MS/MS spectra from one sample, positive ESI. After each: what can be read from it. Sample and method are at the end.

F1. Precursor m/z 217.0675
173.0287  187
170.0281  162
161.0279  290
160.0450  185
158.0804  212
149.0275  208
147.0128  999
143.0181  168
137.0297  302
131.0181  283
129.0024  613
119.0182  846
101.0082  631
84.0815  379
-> Unassigned. It comes off at 17 s.

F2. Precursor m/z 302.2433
244.1729  109
243.1698  999 "C12H23N2O3+ (loss of C3H9N)"
215.1746  69 "C11H23N2O2+ (loss of C4H9NO)"
213.1236  40
200.1462  17
199.1436  127 "C10H19N2O2+ (loss of C5H13NO)"
197.1637  50 "C11H21N2O+ (loss of C4H11NO2)"
184.0960  70
156.1015  48 "C8H14NO2+ (loss of C7H18N2O)"
140.1063  40
138.0914  27
128.0694  15
112.1121  37
84.0813  32
-> Tentative composition C15H32N3O3+. It comes off at 18 s.

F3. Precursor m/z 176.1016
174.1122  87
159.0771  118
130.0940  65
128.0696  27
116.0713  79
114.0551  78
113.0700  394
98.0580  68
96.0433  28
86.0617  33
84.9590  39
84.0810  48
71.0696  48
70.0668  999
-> Tentative composition C6H14N3O3+. The call may need more than this one scan. Much of the strong signal is not assigned to this ion. It comes off at 18 s.

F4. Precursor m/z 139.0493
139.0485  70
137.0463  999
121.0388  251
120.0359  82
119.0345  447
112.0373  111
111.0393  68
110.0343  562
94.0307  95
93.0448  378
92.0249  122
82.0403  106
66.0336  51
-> Likely Urocanic acid, O=C(O)C=Cc1cnc[nH]1 (C6H6N2O2, [M+H]+). Much of the strong signal is not assigned to this ion. It comes off at 31 s.

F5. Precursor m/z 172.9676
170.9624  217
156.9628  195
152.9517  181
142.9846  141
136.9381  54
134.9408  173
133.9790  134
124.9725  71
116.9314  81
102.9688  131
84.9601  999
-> Likely inorganic or metal-containing ion. It comes off at 93 s.

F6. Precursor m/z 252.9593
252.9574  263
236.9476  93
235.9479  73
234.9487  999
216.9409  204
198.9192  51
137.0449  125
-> Likely inorganic or metal-containing ion. It comes off at 98 s.

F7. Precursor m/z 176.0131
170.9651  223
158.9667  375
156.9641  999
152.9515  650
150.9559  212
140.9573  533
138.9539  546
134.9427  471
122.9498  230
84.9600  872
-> Likely inorganic or metal-containing ion. It comes off at 104 s.

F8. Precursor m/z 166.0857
142.9855  181
134.9778  55
133.9777  100
121.0831  80
120.0805  999 "C8H10N+ (loss of CH2O2)"
107.0495  71 "C7H7O+ (loss of C2H5NO)"
105.0440  157
104.0565  67
103.0538  856 "C8H7+ (loss of CH5NO2)"
102.9705  58
95.0470  42
93.0692  101 "C7H9+ (loss of C2H3NO2)"
91.0548  115
84.9592  252
-> [M+H]+ of C9H11NO2; best candidate, uncertain: Phenylalanine, NC(Cc1ccccc1)C(=O)O. Class: Carboxylic acids and derivatives. It comes off at 105 s.
Candidates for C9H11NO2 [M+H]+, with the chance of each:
  Phenylalanine, NC(Cc1ccccc1)C(=O)O 59%
  something else 41%

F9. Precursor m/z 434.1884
434.1879  999 "C17H32N5O4S2+ precursor"
392.1786  243
323.1550  186 "C12H27N4O2S2+ (loss of C5H5NO2)"
306.1274  133
289.1674  112 "C12H25N4O2S+ (loss of C5H7NO2S)"
272.1411  99 "C12H22N3O2S+ (loss of C5H10N2O2S)"
257.1968  126 "C12H25N4O2+ (loss of C5H7NO2S2)"
240.1697  116 "C12H22N3O2+ (loss of C5H10N2O2S2)"
235.0549  174 "C8H15N2O2S2+ (loss of C9H17N3O2)"
201.0670  276 "C6H11N5OS+•"
183.1099  95 "C7H13N5O+•"
169.0953  511 "C6H11N5O+•"
159.0582  102 "C6H11N2OS+"
127.0862  185 "C6H11N2O+"
-> C17H32N5O4S2+; most likely C17H31N5O4S2 as [M+H]+. No structure assigned. It comes off at 114 s.

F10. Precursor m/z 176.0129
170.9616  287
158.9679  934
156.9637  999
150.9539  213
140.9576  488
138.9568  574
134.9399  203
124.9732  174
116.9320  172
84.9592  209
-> Likely inorganic or metal-containing ion. It comes off at 142 s.

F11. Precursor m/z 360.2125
304.0888  347
247.1246  163
185.1648  563 "C10H21N2O+ (loss of C6H9NO5)"
156.0780  155
148.0589  330 "C5H10NO4+"
136.0749  144 "C8H10NO+"
129.1026  271 "C6H13N2O+"
116.0694  148 "C5H10NO2+"
114.0667  130
110.0725  176
102.0556  163
86.0968  999 "C5H12N+"
84.0817  320
72.0820  243
-> [M+H]+ of C16H29N3O6; a weak lead is Leu-Val-Glu, CC(C)CC(N)C(=O)NC(C(=O)NC(CCC(=O)O)C(=O)O)C(C)C or something close to it. Class: Polypeptides. It comes off at 189 s.
Candidates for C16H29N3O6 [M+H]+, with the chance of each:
  Leu-Val-Glu, CC(C)CC(N)C(=O)NC(C(=O)NC(CCC(=O)O)C(=O)O)C(C)C 8%
  Ile-Val-Glu, CCC(C)C(N)C(=O)NC(C(=O)NC(CCC(=O)O)C(=O)O)C(C)C 6%
  something else 86%

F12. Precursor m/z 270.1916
270.1928  176 "C12H24N5O2+ precursor"
253.1650  72 "C12H21N4O2+ (loss of NH3)"
212.1476  148
211.1434  999 "C11H19N2O2+ (loss of CH5N3)"
183.1480  716 "C10H19N2O+ (loss of C2H5N3O)"
166.1216  133 "C10H16NO+ (loss of C2H8N4O)"
141.1001  150
138.1279  78 "C9H16N+ (loss of C3H8N4O2)"
130.0858  53 "C6H12NO2+ (loss of C6H12N4)"
130.0651  48 "C9H8N+ (loss of C3H16N4O2)"
120.0799  125 "C8H10N+ (loss of C4H14N4O2)"
110.0701  130 "C5H8N3+ (loss of C7H16N2O2)"
98.0593  205 "C5H8NO+ (loss of C7H16N4O)"
84.0798  47 "C5H10N+ (loss of C7H14N4O2)"
-> C12H24N5O2+; most likely C12H23N5O2 as [M+H]+. No structure assigned. It comes off at 193 s.
Candidates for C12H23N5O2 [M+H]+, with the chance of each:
  cyclo(L-Leu-Arg), CC(C)CC1NC(=O)C(CCCNC(=N)N)NC1=O 40%
  CCC(C)C1NC(=O)C(CCCNC(=N)N)NC1=O (in silico) 4%
  something else 56%

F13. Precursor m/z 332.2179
197.1286  94 "C10H17N2O2+ (loss of C5H13NO3)"
187.1068  180 "C8H15N2O3+ (loss of C7H15NO2)"
185.1626  362
173.0921  92 "C7H13N2O3+ (loss of C8H17NO2)"
159.0894  135
155.0794  103
130.0863  178 "C6H12NO2+"
116.0687  91
110.0695  128
102.0544  154 "C4H8NO2+"
86.0969  999 "C5H12N+"
84.0808  91 "C5H10N+"
84.0441  117 "C4H6NO+"
72.0822  220
-> Tentative composition C15H30N3O5+. It comes off at 194 s.
Candidates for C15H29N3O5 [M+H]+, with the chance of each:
  Val-Ile-Thr, CCC(C)C(NC(=O)C(N)C(C)C)C(=O)NC(C(=O)O)C(C)O 4%
  Ile-Ser-Ile, CCC(C)C(N)C(=O)NC(CO)C(=O)NC(C(=O)O)C(C)CC 4%
  CC(C)CC(N)C(=O)NC(C(=O)NC(CCO)C(=O)O)C(C)C (in silico) 4%
  Leu-Val-Thr, CC(C)CC(N)C(=O)NC(C(=O)NC(C(=O)O)C(C)O)C(C)C 3%
  Marimastat, CNC(=O)C(NC(=O)C(CC(C)C)C(O)C(=O)NO)C(C)(C)C 3%
  something else 82%

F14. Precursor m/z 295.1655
201.1235  161 "C9H17N2O3+ (loss of C6H6O)"
186.1243  158
165.0531  213 "C9H9O3+ (loss of C6H14N2O)"
156.1011  138 "C8H14NO2+ (loss of C7H9NO2)"
147.1095  121
141.0995  97
136.0625  848 "C7H8N2O+•"
130.0856  324 "C6H12NO2+ (loss of C9H11NO2)"
129.1006  173
120.0797  291 "C8H10N+ (loss of C7H13NO4)"
110.0714  269
86.0961  999 "C5H12N+"
84.0819  422
72.0823  95
-> [M+H]+ of C15H22N2O4; a weak lead is Ile-Tyr, CCC(C)C(N)C(=O)NC(Cc1ccc(O)cc1)C(=O)O or something close to it. Class: Carboxylic acids and derivatives. This scan alone may not settle the call. It comes off at 196 s.
Candidates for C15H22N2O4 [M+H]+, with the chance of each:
  H-Leu-Tyr-OH, CC(C)CC(N)C(=O)NC(Cc1ccc(O)cc1)C(=O)O 12%
  Ile-Tyr, CCC(C)C(N)C(=O)NC(Cc1ccc(O)cc1)C(=O)O 7%
  2-(6-aminohexanoylamino)-3-(4-hydroxyphenyl)propanoic acid, NCCCCCC(=O)NC(Cc1ccc(O)cc1)C(=O)O 4%
  something else 77%

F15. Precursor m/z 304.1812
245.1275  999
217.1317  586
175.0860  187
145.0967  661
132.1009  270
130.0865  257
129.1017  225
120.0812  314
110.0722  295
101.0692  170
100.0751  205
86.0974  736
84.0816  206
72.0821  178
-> By mass alone: 145.0967 C6H13N2O2+, 120.0812 C8H10N+. Possible markers: 120.0812 (phenylalanine immonium). It comes off at 196 s.

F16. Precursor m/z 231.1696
137.0714  35
134.0623  32
132.1011  107 "C6H14NO2+ (loss of C5H9NO)"
130.0859  58 "C6H12NO2+ (loss of C5H11NO)"
129.1003  58
117.0720  69
116.0705  866 "C5H10NO2+ (loss of C6H13NO)"
110.0713  60
95.0592  31
86.0970  999 "C5H12N+ (loss of C6H11NO3)"
84.0816  96
73.0845  51
72.0823  869
70.0673  299
-> [M+H]+ of C11H22N2O3; a weak lead is H-Ile-Val-OH, CCC(C)C(N)C(=O)NC(C(=O)O)C(C)C or something close to it. Class: Carboxylic acids and derivatives. This scan alone may not settle the call. It comes off at 197 s.
Candidates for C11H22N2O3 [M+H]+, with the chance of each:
  H-Ile-Val-OH, CCC(C)C(N)C(=O)NC(C(=O)O)C(C)C 10%
  Leucylvaline, CC(C)CC(N)C(=O)NC(C(=O)O)C(C)C 8%
  something else 82%

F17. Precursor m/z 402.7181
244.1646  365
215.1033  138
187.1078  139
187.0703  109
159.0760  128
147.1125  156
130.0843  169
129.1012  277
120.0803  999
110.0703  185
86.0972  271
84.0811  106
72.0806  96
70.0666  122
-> By mass alone: 120.0803 C8H10N+, 110.0703 C5H8N3+, 84.0811 C5H10N+, 72.0806 C4H10N+. Possible markers: 120.0803 (phenylalanine immonium), 110.0703 (histidine immonium). It comes off at 200 s.

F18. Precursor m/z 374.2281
261.1454  191 "C14H19N3O2+•"
199.1797  567 "C11H23N2O+ (loss of C6H9NO5)"
159.0778  94
148.0633  101 "C8H8N2O+•"
147.0766  169 "C5H11N2O3+"
136.0755  130 "C8H10NO+"
130.0488  176 "C5H8NO3+"
129.1022  160 "C6H13N2O+"
110.0704  145 "C5H8N3+"
102.0538  93 "C4H8NO2+"
86.0968  999 "C5H12N+"
84.0809  191 "C5H10N+"
72.0824  124
70.0665  93
-> Tentative composition C17H32N3O6+. It comes off at 201 s.
Candidates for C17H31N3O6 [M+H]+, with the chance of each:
  Leu-Leu-Glu, CC(C)CC(N)C(=O)NC(CC(C)C)C(=O)NC(CCC(=O)O)C(=O)O 30%
  Ile-Ile-Glu, CCC(C)C(N)C(=O)NC(C(=O)NC(CCC(=O)O)C(=O)O)C(C)CC 6%
  Leu-Ile-Glu, CCC(C)C(NC(=O)C(N)CC(C)C)C(=O)NC(CCC(=O)O)C(=O)O 5%
  Ile-Leu-Glu, CCC(C)C(N)C(=O)NC(CC(C)C)C(=O)NC(CCC(=O)O)C(=O)O 3%
  something else 56%

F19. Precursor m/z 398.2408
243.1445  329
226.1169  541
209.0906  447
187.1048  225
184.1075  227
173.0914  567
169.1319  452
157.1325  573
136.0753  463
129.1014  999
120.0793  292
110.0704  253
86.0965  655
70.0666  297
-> By mass alone: 136.0753 C8H10NO+, 120.0793 C8H10N+, 110.0704 C5H8N3+, 86.0965 C5H12N+. Possible markers: 136.0753 (tyrosine immonium), 120.0793 (phenylalanine immonium), 110.0704 (histidine immonium). It comes off at 204 s.

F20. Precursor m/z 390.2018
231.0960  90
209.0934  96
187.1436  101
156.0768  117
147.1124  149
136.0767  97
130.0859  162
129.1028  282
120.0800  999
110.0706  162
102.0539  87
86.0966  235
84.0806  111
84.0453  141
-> Candidate ion formulas, none certain: C20H28N3O5+ (score 0.19, explains 73%). By mass alone: 130.0859 C6H12NO2+, 120.0800 C8H10N+, 110.0706 C5H8N3+, 102.0539 C4H8NO2+, 86.0966 C5H12N+, 84.0806 C5H10N+. Possible markers: 120.0800 (phenylalanine immonium), 110.0706 (histidine immonium), 86.0966 (leucine or isoleucine immonium). It comes off at 204 s.

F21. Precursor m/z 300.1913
226.0454  116
183.1468  108
157.1328  429 "C8H17N2O+ (loss of C6H9NO3)"
147.1121  139 "C6H15N2O2+ (loss of C8H11NO2)"
142.0861  99 "C7H12NO2+ (loss of C7H14N2O2)"
130.0848  180 "C6H12NO2+ (loss of C8H14N2O2)"
129.1013  210 "C6H13N2O+ (loss of C8H13NO3)"
120.0789  115
116.0696  315 "C5H10NO2+ (loss of C9H16N2O2)"
114.0656  138 "C4H8N3O+ (loss of C10H18O3)"
110.0711  324 "C5H8N3+ (loss of C9H18O4)"
86.0971  999
84.0822  227
70.0663  140
-> C14H26N3O4+; most likely C14H25N3O4 as [M+H]+. No structure assigned. It comes off at 205 s.

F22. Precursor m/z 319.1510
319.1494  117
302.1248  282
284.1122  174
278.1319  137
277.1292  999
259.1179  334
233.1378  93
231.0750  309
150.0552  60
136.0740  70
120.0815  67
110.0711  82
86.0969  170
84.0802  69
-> Precursor loses NH3 to 302.1248, H2O + NH3 to 284.1122. By mass alone: 86.0969 C5H12N+, 84.0802 C5H10N+. Possible markers: 86.0969 (leucine or isoleucine immonium). It comes off at 207 s.

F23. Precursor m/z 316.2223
302.1256  188
277.1279  337
217.1526  124 "C10H21N2O3+ (loss of C5H9NO)"
199.1791  169 "C11H23N2O+ (loss of C4H7NO3)"
173.1275  636 "C8H17N2O2+ (loss of C7H13NO2)"
171.1481  418 "C9H19N2O+ (loss of C6H11NO3)"
159.0904  121 "C10H11N2+ (loss of C5H19NO4)"
130.0870  191
128.1062  136 "C7H14NO+ (loss of C8H16N2O3)"
120.0786  149
116.0701  137 "C5H10NO2+"
110.0705  267 "C5H8N3+"
86.0968  999 "C5H12N+"
72.0819  596
-> C15H30N3O4+; most likely C15H29N3O4 as [M+H]+. No structure assigned. It comes off at 209 s.

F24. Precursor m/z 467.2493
467.2501  999 "C22H35N4O7+ precursor"
465.1850  92
425.2402  101
423.2595  59 "C21H35N4O5+ (loss of CO2)"
380.2188  51
362.2084  166
318.2177  100
243.1346  75 "C14H17N3O+•"
242.1464  64
136.0746  119 "C8H10NO+"
120.0804  117 "C8H10N+"
110.0709  68 "C5H8N3+"
86.0967  61 "C5H12N+"
70.0670  55
-> C22H35N4O7+; most likely C22H34N4O7 as [M+H]+. No structure assigned. Class: Carboxylic acids and derivatives. This scan alone may not settle the call. It comes off at 209 s.
Candidates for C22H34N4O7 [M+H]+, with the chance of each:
  CC(=O)NC(CCCCN=c1ccn(CCCCC(NC(C)=O)C(=O)O)c(C)c1O)C(=O)O 22%
  something else 78%

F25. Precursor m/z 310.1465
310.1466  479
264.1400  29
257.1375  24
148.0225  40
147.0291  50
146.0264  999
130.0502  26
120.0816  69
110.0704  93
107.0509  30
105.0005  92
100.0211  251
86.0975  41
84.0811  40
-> Candidate ion formulas, none certain: C16H24NO3S+ (score 0.80, explains 54%). The first would be C16H23NO3S as [M+H]+. Under C16H24NO3S+: peaks explained: 146.0264 C5H8NO2S+, 105.0005 C3H5O2S+, 100.0211 C4H6NS+, 84.0811 C5H10N+. It comes off at 211 s.

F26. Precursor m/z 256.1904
256.1903  999 "C14H26NO3+ precursor"
239.1819  119
238.1796  823 "C14H24NO2+ (loss of H2O)"
221.1726  67
220.1689  463 "C14H22NO+ (loss of 2 H2O)"
218.1525  33
124.1135  31
124.0398  32
122.0964  35 "C8H12N+ (loss of C6H14O3)"
120.0806  176 "C8H10N+ (loss of C6H16O3)"
110.0712  88
107.0843  28
91.0546  30
79.0578  39
-> C14H26NO3+; most likely C14H25NO3 as [M+H]+. No structure assigned. It comes off at 212 s.

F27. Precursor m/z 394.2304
300.1086  251
279.1346  171 "C17H17N3O+•"
240.0858  143 "C11H14NO5+ (loss of C9H18N2)"
216.0864  300 "C9H14NO5+ (loss of C11H18N2)"
185.1643  561 "C10H21N2O+"
182.0795  158 "C9H12NO3+"
181.0952  161
165.0544  147 "C9H9O3+"
136.0748  552 "C8H10NO+"
120.0791  456
116.0702  165 "C5H10NO2+"
86.0967  999 "C5H12N+"
72.0805  159 "C4H10N+"
70.0666  227
-> [M+H]+ of C20H31N3O5; a weak lead is Leu-Val-Tyr, CC(C)CC(N)C(=O)NC(C(=O)NC(Cc1ccc(O)cc1)C(=O)O)C(C)C or something close to it. Class: Polypeptides. It comes off at 217 s.

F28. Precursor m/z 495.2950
495.2977  999 "C28H39N4O4+ precursor"
479.2735  44
478.2726  133
467.2722  79
466.2699  293 "C27H36N3O4+ (loss of CH3N)"
452.2538  97 "C26H34N3O4+ (loss of C2H5N)"
422.2151  43
421.2121  115 "C25H29N2O4+ (loss of C3H10N2)"
350.1736  46 "C22H24NO3+ (loss of C6H15N3O)"
225.0907  84 "C15H13O2+"
155.1176  136 "C8H15N2O+"
129.1386  56 "C7H17N2+"
112.1112  68 "C7H14N+"
86.0974  42
-> C28H39N4O4+; most likely C28H38N4O4 as [M+H]+. No structure assigned. Class: Macrolactams. It comes off at 220 s.
Candidates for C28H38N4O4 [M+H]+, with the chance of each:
  O=C1CC2NCCCNCCCCN(CCCN1)C(=O)CCc1ccc(O)c(c1)Oc1ccc2cc1 (in silico) 17%
  something else 83%

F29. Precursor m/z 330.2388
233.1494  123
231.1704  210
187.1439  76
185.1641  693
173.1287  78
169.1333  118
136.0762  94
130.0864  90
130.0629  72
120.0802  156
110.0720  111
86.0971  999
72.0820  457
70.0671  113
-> Composition C16H32N3O4+; not identified further. This scan alone may not settle the call. It comes off at 223 s.

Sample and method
Organism or sample type: Mus musculus
Instrument: maXis
Preparation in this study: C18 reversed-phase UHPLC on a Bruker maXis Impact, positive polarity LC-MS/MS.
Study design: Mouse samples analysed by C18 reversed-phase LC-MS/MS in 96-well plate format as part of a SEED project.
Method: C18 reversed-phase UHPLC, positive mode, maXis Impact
Data set: SEED - select analysis files
Keywords: SEED
